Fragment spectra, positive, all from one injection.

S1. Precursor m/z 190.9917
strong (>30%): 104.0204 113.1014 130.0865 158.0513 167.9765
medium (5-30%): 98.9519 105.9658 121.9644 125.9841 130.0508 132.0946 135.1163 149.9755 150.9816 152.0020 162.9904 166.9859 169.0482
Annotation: No confident match or formula. Eluted at 85 s.

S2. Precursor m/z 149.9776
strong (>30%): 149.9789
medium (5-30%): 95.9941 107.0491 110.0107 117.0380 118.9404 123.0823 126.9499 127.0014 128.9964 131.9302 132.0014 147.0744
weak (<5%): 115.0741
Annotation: Tentative composition C4H5ClNOS+. Eluted at 88 s.

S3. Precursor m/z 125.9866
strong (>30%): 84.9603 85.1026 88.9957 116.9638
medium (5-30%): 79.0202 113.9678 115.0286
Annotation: Tentative composition C3H6Cl2N+. This scan alone may not settle the call. Eluted at 135 s.

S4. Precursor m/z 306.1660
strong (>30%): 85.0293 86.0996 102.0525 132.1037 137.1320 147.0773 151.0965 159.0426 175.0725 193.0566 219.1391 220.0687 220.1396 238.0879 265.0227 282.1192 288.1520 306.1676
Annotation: Fragments with one fitting formula: 137.1320 C10H17+, 85.0293 C4H5O2+. Eluted at 63 s.

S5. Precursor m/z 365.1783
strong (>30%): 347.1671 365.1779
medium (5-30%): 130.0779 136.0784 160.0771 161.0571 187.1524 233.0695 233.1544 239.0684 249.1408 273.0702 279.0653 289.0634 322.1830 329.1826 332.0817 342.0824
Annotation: Losses from the precursor: H2O to 347.1671. Eluted at 158 s.

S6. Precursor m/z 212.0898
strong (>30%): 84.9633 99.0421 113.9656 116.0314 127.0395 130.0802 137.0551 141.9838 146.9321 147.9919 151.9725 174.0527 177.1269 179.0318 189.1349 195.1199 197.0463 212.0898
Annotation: Tentative composition C8H15NNaO4+. This ion alone may not settle the call. Some main peaks are unassigned, so the spectrum may be mixed. Eluted at 145 s.

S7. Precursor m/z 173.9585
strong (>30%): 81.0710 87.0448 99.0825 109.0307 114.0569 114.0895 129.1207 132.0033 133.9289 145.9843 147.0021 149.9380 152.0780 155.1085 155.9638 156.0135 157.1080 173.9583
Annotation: No annotation. Eluted at 74 s.

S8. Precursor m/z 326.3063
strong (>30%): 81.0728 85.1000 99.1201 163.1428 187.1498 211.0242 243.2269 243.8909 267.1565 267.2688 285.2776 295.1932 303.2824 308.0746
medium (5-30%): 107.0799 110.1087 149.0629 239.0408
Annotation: Composition C20H40NO2+; not identified further. Some main peaks are unassigned, so the spectrum may be mixed. Eluted at 139 s.

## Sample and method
Organism: Homo sapiens
Mass spectrometer: maXis
Preparation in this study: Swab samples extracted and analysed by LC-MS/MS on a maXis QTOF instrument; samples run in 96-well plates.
Sample metadata: material: skin of right hand
Data set: Amazon skin and environmental samples
Repository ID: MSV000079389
